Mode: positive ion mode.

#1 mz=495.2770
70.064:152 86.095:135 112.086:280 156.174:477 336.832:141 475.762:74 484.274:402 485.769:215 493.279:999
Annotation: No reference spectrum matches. No confident formula. By mass alone: 156.174 C10H22N+, 86.095 C5H12N+, 70.064 C4H8N+. It comes off at 7.8 min.

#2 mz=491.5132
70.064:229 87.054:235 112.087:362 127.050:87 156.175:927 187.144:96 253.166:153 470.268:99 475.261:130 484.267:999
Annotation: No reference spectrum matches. No confident formula. By mass alone: 156.175 C10H22N+, 87.054 C3H7N2O+, 70.064 C4H8N+. It comes off at 7.9 min.

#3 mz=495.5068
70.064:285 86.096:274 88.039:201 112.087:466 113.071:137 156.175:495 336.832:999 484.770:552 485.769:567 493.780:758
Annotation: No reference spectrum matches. No confident formula. By mass alone: 113.071 C5H9N2O+, 88.039 C3H6NO2+, 86.096 C5H12N+, 70.064 C4H8N+. It comes off at 7.9 min.

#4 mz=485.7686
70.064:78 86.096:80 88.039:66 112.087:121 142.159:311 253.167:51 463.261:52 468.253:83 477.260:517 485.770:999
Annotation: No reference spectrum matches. No confident formula. By mass alone: 142.159 C9H20N+, 88.039 C3H6NO2+, 86.096 C5H12N+, 70.064 C4H8N+. It comes off at 8.0 min.

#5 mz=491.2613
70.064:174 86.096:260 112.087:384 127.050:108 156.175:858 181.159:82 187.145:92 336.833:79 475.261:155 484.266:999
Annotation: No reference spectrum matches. No confident formula. By mass alone: 86.096 C5H12N+, 70.064 C4H8N+. It comes off at 8.0 min.

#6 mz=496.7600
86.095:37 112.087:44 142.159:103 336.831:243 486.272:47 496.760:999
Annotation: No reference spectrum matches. No confident formula. By mass alone: 142.159 C9H20N+, 86.095 C5H12N+. It comes off at 8.0 min.

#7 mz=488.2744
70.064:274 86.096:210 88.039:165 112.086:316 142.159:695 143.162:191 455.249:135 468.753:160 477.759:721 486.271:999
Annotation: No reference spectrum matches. No confident formula. By mass alone: 142.159 C9H20N+, 88.039 C3H6NO2+, 86.096 C5H12N+, 70.064 C4H8N+. It comes off at 8.0 min.

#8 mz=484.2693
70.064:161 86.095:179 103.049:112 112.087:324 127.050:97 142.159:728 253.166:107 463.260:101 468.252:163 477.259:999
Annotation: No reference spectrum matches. No confident formula. By mass alone: 142.159 C9H20N+, 103.049 C3H7N2O2+, 86.095 C5H12N+, 70.064 C4H8N+. It comes off at 8.1 min.

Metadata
Organism: Pseudoalteromonas
MS platform: impact II
Study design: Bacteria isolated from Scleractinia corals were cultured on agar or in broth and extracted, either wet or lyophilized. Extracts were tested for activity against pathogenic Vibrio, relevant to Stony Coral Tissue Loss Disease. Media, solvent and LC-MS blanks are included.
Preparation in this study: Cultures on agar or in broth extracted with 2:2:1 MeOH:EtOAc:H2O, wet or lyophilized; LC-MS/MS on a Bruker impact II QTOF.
This injection: extract: Lyophilized; medium: broth; strain: DL2-2.2
Dataset: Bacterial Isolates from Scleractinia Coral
